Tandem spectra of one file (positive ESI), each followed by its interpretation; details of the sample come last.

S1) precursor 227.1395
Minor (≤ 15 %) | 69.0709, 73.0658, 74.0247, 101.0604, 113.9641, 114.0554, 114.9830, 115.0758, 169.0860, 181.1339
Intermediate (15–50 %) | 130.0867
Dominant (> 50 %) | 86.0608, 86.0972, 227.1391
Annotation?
Tentative composition C11H19N2O3+. Class: Carboxylic acids and derivatives. Retention 4.5 min.
Fragment ions: 227.1391 = C11H19N2O3+ (precursor); 181.1339 = C10H17N2O+ (loss of CH2O2); 169.0860 = C9H13O3+ (loss of C2H6N2); 130.0867 = C6H12NO2+ (loss of C5H7NO); 115.0758 = C6H11O2+; 114.0554 = C5H8NO2+; 101.0604 = C5H9O2+; 86.0972 = C5H12N+; 86.0608 = C4H8NO+; 74.0247 = C2H4NO2+; 73.0658 = C4H9O+; 69.0709 = C5H9+

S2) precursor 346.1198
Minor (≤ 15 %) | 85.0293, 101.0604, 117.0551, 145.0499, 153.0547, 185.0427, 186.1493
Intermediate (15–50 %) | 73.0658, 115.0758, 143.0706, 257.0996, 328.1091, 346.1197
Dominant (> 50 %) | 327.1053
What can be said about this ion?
By mass alone: 117.0551 C5H9O3+, 115.0758 C6H11O2+, 101.0604 C5H9O2+, 85.0293 C4H5O2+. Formula: undetermined. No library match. Retention 4.5 min.

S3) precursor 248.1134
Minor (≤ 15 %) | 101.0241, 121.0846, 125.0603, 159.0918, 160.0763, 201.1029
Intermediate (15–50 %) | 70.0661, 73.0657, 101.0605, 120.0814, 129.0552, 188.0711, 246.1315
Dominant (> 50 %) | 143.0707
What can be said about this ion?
By mass alone: 129.0552 C6H9O3+, 125.0603 C7H9O2+, 101.0605 C5H9O2+, 101.0241 C4H5O3+, 73.0657 C4H9O+. Candidate ion formulas, none certain: C10H18NO6+ (score 0.17, explains 64%). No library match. Retention 4.5 min.

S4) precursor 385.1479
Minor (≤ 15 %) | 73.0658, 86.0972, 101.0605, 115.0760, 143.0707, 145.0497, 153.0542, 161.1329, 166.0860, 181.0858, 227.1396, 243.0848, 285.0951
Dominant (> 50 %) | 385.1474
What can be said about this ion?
By mass alone: 161.1329 C12H17+, 115.0760 C6H11O2+, 101.0605 C5H9O2+, 86.0972 C5H12N+. Formula: undetermined. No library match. Retention 4.7 min.

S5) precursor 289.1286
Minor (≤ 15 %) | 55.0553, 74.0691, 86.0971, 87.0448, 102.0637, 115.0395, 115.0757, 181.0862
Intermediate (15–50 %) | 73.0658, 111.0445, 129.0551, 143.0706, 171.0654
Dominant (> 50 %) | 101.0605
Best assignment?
By mass alone: 129.0551 C6H9O3+, 111.0445 C6H7O2+, 101.0605 C5H9O2+. Formula: undetermined. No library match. Retention 4.7 min.

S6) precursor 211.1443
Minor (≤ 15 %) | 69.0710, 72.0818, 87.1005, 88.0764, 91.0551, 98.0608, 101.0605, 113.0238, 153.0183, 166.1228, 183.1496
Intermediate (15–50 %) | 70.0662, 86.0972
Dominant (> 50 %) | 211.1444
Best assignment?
Ion C11H19N2O2+, likely [M+H]+ of C11H18N2O2; structure open. Class: Carboxylic acids and derivatives. Retention 4.6 min.
Fragment ions: 211.1444 = C11H19N2O2+ (precursor); 183.1496 = C10H19N2O+ (loss of CO); 166.1228 = C10H16NO+ (loss of CH3NO); 98.0608 = C5H8NO+; 91.0551 = C7H7+; 88.0764 = C4H10NO+; 86.0972 = C5H12N+; 72.0818 = C4H10N+; 70.0662 = C4H8N+; 69.0710 = C5H9+
Candidates for C11H18N2O2 [M+H]+, with the chance of each: Cyclo(proline-leucine), CC(C)CC1NC(=O)C2CCCN2C1=O: 0.18; not listed: 0.82

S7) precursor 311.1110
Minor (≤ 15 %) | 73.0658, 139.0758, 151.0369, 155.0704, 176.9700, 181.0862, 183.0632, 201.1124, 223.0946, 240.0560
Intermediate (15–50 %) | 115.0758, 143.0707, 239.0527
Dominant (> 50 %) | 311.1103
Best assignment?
By mass alone: 115.0758 C6H11O2+. Formula: undetermined. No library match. Retention 4.5 min.

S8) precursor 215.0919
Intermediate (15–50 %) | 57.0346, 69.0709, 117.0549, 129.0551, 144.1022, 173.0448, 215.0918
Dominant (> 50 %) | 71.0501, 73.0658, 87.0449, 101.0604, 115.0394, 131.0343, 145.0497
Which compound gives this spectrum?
Precursor loses C3H6 to 173.0448. By mass alone: 129.0551 C6H9O3+, 117.0549 C5H9O3+, 115.0394 C5H7O3+, 101.0604 C5H9O2+, 87.0449 C4H7O2+. Formula: undetermined. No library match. Retention 4.5 min.

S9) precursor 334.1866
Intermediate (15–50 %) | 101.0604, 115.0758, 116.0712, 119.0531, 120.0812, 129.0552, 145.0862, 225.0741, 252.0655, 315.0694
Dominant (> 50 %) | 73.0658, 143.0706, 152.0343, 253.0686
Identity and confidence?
By mass alone: 145.0862 C7H13O3+, 129.0552 C6H9O3+, 120.0812 C8H10N+, 116.0712 C5H10NO2+, 115.0758 C6H11O2+, 101.0604 C5H9O2+. Formula: undetermined. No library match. Retention 4.5 min.

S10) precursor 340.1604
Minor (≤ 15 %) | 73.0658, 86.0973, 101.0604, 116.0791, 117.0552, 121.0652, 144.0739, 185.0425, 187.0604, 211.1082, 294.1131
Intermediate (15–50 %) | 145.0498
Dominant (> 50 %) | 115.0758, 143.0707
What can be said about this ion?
Candidate ion formulas, none certain: C13H26NO9+ (score 0.53, explains 67%). Under C13H26NO9+: assigned ions: 187.0604 C8H11O5+, 145.0498 C6H9O4+, 115.0758 C6H11O2+, 101.0604 C5H9O2+, 73.0658 C4H9O+. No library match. Retention 4.6 min.

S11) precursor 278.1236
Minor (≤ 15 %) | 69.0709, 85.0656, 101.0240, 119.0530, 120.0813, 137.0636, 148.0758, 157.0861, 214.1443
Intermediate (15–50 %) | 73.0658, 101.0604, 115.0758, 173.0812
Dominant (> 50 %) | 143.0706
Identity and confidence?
Candidate ion formulas, none certain: C11H20NO7+ (score 0.57, explains 76%). Top candidate: [M+H]+ of C11H19NO7. Under C11H20NO7+: main product ions: 173.0812 C8H13O4+, 157.0861 C8H13O3+, 148.0758 C9H10NO+, 120.0813 C8H10N+, 115.0758 C6H11O2+, 101.0604 C5H9O2+, 101.0240 C4H5O3+, 85.0656 C5H9O+, 73.0658 C4H9O+, 69.0709 C5H9+. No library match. Retention 4.6 min.

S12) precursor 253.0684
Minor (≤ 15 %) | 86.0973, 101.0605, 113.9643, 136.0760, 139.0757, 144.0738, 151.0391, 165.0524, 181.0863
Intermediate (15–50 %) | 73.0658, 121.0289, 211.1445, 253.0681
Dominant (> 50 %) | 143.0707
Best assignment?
Tentative composition C10H14NaO6+. Retention 4.6 min.
Fragment ions: 253.0681 = C10H14NaO6+ (precursor); 165.0524 = C7H10NaO3+ (loss of C3H4O3); 151.0391 = C8H7O3+; 139.0757 = C8H11O2+; 121.0289 = C7H5O2+; 101.0605 = C5H9O2+; 73.0658 = C4H9O+

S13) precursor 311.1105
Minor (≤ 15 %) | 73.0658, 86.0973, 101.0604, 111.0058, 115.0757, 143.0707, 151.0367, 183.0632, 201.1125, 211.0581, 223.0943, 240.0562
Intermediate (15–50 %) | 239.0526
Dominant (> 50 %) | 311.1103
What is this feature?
By mass alone: 115.0757 C6H11O2+, 101.0604 C5H9O2+. Formula: undetermined. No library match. Retention 4.7 min.

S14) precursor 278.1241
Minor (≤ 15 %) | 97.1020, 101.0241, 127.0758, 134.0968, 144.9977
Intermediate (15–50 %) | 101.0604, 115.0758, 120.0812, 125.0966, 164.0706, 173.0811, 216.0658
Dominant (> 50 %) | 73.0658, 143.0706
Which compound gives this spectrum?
By mass alone: 127.0758 C7H11O2+, 115.0758 C6H11O2+, 101.0604 C5H9O2+, 101.0241 C4H5O3+. Formula: undetermined. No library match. Retention 4.5 min.

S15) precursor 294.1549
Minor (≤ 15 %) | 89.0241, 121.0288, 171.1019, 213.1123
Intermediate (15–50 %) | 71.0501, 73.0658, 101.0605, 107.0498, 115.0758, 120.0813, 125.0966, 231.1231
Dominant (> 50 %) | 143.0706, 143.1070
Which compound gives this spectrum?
Tentative composition C12H24NO7+. Retention 4.7 min.
Fragment ions: 231.1231 = C11H19O5+ (loss of CH5NO2); 213.1123 = C11H17O4+ (loss of CH7NO3); 171.1019 = C9H15O3+; 143.1070 = C8H15O2+; 125.0966 = C8H13O+; 121.0288 = C7H5O2+; 120.0813 = C8H10N+; 115.0758 = C6H11O2+; 107.0498 = C7H7O+; 101.0605 = C5H9O2+; 89.0241 = C3H5O3+; 73.0658 = C4H9O+; 71.0501 = C4H7O+

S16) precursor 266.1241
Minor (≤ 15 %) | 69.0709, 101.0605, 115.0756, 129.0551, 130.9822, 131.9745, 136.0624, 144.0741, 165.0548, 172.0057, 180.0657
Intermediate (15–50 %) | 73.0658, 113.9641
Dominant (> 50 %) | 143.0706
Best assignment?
By mass alone: 129.0551 C6H9O3+, 101.0605 C5H9O2+. Formula: undetermined. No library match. Retention 4.5 min.

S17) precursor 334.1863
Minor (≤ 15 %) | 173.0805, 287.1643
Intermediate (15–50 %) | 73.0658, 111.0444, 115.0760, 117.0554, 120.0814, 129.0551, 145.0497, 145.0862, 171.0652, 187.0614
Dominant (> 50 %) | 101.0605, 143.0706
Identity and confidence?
Tentative composition C15H28NO7+. Retention 4.7 min.
Fragment ions: 187.0614 = C8H11O5+; 173.0805 = C8H13O4+; 171.0652 = C8H11O4+; 145.0862 = C7H13O3+; 145.0497 = C6H9O4+; 129.0551 = C6H9O3+; 117.0554 = C5H9O3+; 115.0760 = C6H11O2+; 111.0444 = C6H7O2+; 101.0605 = C5H9O2+; 73.0658 = C4H9O+

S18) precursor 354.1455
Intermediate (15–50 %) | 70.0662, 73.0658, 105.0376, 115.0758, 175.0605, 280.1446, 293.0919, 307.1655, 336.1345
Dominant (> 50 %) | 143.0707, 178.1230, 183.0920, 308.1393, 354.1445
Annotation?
By mass alone: 115.0758 C6H11O2+. Candidate ion formulas, none certain: C19H20N3O4+ (score 0.29, explains 75%). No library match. Retention 4.6 min.

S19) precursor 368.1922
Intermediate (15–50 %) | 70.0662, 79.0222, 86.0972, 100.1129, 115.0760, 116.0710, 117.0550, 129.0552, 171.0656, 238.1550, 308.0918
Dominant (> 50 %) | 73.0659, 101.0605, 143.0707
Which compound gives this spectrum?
Tentative composition C15H30NO9+. Another ion of the same compound would help confirm this. Retention 4.6 min.
Fragment ions: 171.0656 = C8H11O4+; 129.0552 = C6H9O3+; 117.0550 = C5H9O3+; 116.0710 = C5H10NO2+; 115.0760 = C6H11O2+; 101.0605 = C5H9O2+; 100.1129 = C6H14N+; 86.0972 = C5H12N+; 73.0659 = C4H9O+; 70.0662 = C4H8N+

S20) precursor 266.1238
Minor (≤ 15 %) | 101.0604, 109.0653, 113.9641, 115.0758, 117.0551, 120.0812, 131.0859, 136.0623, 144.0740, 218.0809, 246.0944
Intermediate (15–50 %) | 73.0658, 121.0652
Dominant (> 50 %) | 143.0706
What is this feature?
By mass alone: 101.0604 C5H9O2+. Candidate ion formulas, none certain: C10H20NO7+ (score 0.20, explains 62%). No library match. Retention 4.7 min.

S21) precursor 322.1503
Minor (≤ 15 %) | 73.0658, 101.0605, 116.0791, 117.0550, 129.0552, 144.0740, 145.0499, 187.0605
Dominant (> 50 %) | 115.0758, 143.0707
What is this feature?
Tentative composition C13H24NO8+. Retention 4.6 min.
Fragment ions: 187.0605 = C8H11O5+; 145.0499 = C6H9O4+; 115.0758 = C6H11O2+; 101.0605 = C5H9O2+; 73.0658 = C4H9O+

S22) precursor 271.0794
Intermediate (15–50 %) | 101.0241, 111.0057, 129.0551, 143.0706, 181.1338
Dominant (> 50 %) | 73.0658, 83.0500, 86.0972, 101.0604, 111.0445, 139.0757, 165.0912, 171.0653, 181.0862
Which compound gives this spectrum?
By mass alone: 129.0551 C6H9O3+, 111.0445 C6H7O2+, 101.0604 C5H9O2+, 101.0241 C4H5O3+, 83.0500 C5H7O+. Formula: undetermined. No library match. Retention 4.5 min.

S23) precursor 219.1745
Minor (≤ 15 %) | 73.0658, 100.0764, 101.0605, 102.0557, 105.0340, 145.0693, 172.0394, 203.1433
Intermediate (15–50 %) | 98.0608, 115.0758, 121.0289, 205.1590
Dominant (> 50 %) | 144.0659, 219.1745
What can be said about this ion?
Tentative composition C15H23O+. A better scan would help confirm this. Retention 4.6 min.

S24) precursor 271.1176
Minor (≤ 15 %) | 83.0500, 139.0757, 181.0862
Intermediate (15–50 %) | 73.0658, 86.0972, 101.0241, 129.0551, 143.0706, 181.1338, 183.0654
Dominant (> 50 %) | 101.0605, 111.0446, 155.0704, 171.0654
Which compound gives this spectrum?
Precursor loses C5H8O4 to 139.0757. By mass alone: 129.0551 C6H9O3+, 111.0446 C6H7O2+, 101.0605 C5H9O2+, 101.0241 C4H5O3+, 86.0972 C5H12N+, 83.0500 C5H7O+. Formula: undetermined. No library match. Retention 4.6 min.

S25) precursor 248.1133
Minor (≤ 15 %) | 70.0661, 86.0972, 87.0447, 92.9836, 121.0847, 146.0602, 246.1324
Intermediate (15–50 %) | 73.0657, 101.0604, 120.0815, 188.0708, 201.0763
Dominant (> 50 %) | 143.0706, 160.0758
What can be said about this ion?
By mass alone: 101.0604 C5H9O2+, 87.0447 C4H7O2+, 86.0972 C5H12N+, 73.0657 C4H9O+. Candidate ion formulas, none certain: C10H18NO6+ (score 0.45, explains 63%). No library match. Retention 4.7 min.

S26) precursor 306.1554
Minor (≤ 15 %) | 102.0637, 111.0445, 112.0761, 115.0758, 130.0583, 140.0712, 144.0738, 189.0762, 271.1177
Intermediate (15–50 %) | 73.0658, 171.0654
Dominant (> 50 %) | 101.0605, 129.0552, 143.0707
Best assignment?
Tentative composition C13H24NO7+. Retention 4.5 min.
Fragment ions: 271.1177 = C13H19O6+ (loss of H2O + NH3); 189.0762 = C8H13O5+; 171.0654 = C8H11O4+; 129.0552 = C6H9O3+; 115.0758 = C6H11O2+; 111.0445 = C6H7O2+; 101.0605 = C5H9O2+; 73.0658 = C4H9O+

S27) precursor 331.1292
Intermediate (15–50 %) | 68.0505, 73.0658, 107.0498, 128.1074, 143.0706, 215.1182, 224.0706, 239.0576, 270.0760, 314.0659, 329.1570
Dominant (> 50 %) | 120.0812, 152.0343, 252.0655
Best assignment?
By mass alone: 128.1074 C7H14NO+, 120.0812 C8H10N+, 107.0498 C7H7O+. Candidate ion formulas, none certain: C17H19N2O5+ (score 0.22, explains 72%). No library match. Retention 4.6 min.

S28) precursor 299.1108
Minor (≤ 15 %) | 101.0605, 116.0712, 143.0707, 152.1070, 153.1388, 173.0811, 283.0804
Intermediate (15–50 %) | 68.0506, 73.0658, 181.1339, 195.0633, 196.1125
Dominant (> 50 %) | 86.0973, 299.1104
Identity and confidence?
By mass alone: 116.0712 C5H10NO2+, 101.0605 C5H9O2+, 86.0973 C5H12N+. Formula: undetermined. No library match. Retention 4.5 min.

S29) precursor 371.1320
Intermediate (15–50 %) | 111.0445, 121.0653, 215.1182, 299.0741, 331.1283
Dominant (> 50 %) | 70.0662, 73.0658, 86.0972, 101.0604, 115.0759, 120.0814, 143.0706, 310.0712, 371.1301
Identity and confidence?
By mass alone: 121.0653 C8H9O+, 120.0814 C8H10N+, 115.0759 C6H11O2+, 111.0445 C6H7O2+, 101.0604 C5H9O2+, 86.0972 C5H12N+. Formula: undetermined. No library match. Retention 4.6 min.

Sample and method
Species: Fusarium fujikuroi
Instrument: Q Exactive
Medium: high-nitrogen ICI medium (60 mM NH4NO3)
Material: culture extract
Treatment: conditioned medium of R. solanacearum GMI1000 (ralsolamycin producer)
Title: Fusarium
Keywords: Co-Culture 10% ICI 100% ICI
